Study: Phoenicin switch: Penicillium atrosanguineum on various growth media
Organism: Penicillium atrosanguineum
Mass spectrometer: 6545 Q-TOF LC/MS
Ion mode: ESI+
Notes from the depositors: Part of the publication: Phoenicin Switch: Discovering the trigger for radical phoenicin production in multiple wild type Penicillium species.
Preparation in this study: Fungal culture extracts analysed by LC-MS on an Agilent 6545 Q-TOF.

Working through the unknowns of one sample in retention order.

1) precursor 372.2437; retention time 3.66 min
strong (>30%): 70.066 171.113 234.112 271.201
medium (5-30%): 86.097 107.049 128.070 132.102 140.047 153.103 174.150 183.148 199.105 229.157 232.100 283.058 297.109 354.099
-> By mass alone: 174.150 C9H20NO2+, 132.102 C6H14NO2+, 86.097 C5H12N+, 70.066 C4H8N+.

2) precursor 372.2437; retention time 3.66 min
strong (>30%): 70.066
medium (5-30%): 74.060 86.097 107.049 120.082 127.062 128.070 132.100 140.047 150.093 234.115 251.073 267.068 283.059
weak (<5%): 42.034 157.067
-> By mass alone: 107.049 C7H7O+, 86.097 C5H12N+, 74.060 C3H8NO+, 70.066 C4H8N+.

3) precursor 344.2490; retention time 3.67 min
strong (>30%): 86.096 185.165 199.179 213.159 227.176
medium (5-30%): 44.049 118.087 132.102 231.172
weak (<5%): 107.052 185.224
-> By mass alone: 118.087 C5H12NO2+, 86.096 C5H12N+, 44.049 C2H6N+.

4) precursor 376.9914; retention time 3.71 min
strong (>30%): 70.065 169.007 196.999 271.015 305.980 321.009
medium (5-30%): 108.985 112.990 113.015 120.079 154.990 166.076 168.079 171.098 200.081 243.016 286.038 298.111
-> By mass alone: 70.065 C4H8N+.

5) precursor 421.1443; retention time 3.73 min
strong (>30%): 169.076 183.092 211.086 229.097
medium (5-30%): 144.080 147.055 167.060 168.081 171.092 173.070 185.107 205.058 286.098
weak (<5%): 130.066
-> Formula candidates: C16H25N2O11+ 0.53. Top candidate: [M+H]+ of C16H24N2O11. Assuming C16H25N2O11+: main product ions: 229.097 C13H13N2O2+, 211.086 C13H11N2O+, 185.107 C12H13N2+, 183.092 C12H11N2+, 169.076 C11H9N2+, 147.055 C8H7N2O+.

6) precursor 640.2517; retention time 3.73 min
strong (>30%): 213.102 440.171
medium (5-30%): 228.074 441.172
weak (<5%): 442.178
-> Formula candidates: C25H42N3O16+ 0.09.

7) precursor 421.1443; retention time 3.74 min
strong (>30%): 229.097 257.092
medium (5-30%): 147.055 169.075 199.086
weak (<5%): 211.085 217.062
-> Formula candidates: C16H25N2O11+ 0.30.

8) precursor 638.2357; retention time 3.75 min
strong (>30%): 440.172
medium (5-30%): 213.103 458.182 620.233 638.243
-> Formula candidates: C25H40N3O16+ 0.11.

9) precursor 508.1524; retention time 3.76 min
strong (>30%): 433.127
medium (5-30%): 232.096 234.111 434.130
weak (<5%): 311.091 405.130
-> Formula candidates: C26H26N3O6S+ 0.14.

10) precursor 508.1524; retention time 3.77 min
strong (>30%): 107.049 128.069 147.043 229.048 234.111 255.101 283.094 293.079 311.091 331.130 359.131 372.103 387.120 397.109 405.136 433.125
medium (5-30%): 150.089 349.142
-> Likely metal adduct ion. (p = 0.57)

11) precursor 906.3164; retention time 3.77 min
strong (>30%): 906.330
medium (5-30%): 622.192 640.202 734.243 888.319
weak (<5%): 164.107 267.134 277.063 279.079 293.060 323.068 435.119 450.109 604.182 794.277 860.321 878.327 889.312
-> By mass alone: 164.107 C10H14NO+.

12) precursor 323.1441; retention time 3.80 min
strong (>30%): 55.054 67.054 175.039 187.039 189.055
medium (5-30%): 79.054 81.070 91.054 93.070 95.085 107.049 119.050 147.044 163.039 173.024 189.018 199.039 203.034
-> By mass alone: 95.085 C7H11+, 93.070 C7H9+, 91.054 C7H7+, 81.070 C6H9+, 79.054 C6H7+, 67.054 C5H7+, 55.054 C4H7+.

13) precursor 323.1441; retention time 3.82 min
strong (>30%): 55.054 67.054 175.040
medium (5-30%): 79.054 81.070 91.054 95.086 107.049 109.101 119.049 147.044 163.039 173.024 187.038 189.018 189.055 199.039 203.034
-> By mass alone: 109.101 C8H13+, 95.086 C7H11+, 91.054 C7H7+, 81.070 C6H9+, 79.054 C6H7+, 67.054 C5H7+, 55.054 C4H7+.

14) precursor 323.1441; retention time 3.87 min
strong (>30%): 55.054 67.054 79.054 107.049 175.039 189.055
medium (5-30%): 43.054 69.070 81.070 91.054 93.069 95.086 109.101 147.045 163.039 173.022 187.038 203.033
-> By mass alone: 95.086 C7H11+, 93.069 C7H9+, 91.054 C7H7+, 81.070 C6H9+, 79.054 C6H7+, 67.054 C5H7+, 55.054 C4H7+, 43.054 C3H7+.

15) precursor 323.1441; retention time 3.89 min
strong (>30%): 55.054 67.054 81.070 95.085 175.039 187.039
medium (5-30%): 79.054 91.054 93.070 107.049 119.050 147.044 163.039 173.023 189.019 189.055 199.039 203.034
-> By mass alone: 95.085 C7H11+, 93.070 C7H9+, 91.054 C7H7+, 81.070 C6H9+, 79.054 C6H7+, 67.054 C5H7+, 55.054 C4H7+.

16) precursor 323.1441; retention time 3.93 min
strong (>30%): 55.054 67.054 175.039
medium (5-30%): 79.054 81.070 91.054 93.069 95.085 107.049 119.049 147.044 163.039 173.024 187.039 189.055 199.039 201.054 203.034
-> By mass alone: 95.085 C7H11+, 93.069 C7H9+, 91.054 C7H7+, 81.070 C6H9+, 79.054 C6H7+, 67.054 C5H7+, 55.054 C4H7+.

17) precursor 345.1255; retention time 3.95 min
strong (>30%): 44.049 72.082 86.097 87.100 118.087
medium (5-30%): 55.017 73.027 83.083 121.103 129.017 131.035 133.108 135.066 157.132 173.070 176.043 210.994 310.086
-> By mass alone: 118.087 C5H12NO2+, 86.097 C5H12N+, 73.027 C3H5O2+, 72.082 C4H10N+, 55.017 C3H3O+, 44.049 C2H6N+.

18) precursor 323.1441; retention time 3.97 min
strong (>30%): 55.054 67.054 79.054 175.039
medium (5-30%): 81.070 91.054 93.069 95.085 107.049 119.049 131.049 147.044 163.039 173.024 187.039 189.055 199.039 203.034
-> By mass alone: 95.085 C7H11+, 93.069 C7H9+, 91.054 C7H7+, 81.070 C6H9+, 79.054 C6H7+, 67.054 C5H7+, 55.054 C4H7+.

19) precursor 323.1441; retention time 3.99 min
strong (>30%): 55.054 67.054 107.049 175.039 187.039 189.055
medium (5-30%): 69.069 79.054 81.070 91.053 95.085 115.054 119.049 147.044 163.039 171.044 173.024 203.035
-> By mass alone: 115.054 C9H7+, 95.085 C7H11+, 91.053 C7H7+, 81.070 C6H9+, 79.054 C6H7+, 69.069 C5H9+, 67.054 C5H7+, 55.054 C4H7+.

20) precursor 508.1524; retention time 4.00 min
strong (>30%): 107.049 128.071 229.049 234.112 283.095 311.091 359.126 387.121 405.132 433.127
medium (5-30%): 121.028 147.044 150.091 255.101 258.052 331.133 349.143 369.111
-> Likely metal adduct ion. (p = 0.57)

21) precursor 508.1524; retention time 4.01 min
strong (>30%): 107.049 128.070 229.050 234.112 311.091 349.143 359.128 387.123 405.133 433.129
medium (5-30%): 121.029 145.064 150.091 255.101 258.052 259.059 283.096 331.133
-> Likely metal adduct ion. (p = 0.57)

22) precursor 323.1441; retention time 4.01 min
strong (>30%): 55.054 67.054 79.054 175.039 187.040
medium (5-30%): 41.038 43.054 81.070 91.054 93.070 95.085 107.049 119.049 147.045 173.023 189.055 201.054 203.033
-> By mass alone: 95.085 C7H11+, 93.070 C7H9+, 91.054 C7H7+, 81.070 C6H9+, 79.054 C6H7+, 67.054 C5H7+, 55.054 C4H7+, 41.038 C3H5+.

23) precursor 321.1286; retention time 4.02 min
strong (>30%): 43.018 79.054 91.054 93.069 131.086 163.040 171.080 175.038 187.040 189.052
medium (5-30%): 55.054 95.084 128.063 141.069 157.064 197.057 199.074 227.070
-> By mass alone: 131.086 C10H11+, 93.069 C7H9+, 91.054 C7H7+, 79.054 C6H7+, 55.054 C4H7+, 43.018 C2H3O+.

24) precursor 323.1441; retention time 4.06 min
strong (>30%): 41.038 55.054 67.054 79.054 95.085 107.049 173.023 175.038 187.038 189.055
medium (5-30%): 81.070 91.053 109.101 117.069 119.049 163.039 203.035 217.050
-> By mass alone: 109.101 C8H13+, 95.085 C7H11+, 91.053 C7H7+, 81.070 C6H9+, 79.054 C6H7+, 67.054 C5H7+, 55.054 C4H7+, 41.038 C3H5+.

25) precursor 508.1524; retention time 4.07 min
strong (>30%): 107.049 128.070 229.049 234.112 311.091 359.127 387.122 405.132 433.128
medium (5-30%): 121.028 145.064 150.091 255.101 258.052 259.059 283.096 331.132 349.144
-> Likely metal adduct ion. (p = 0.57)
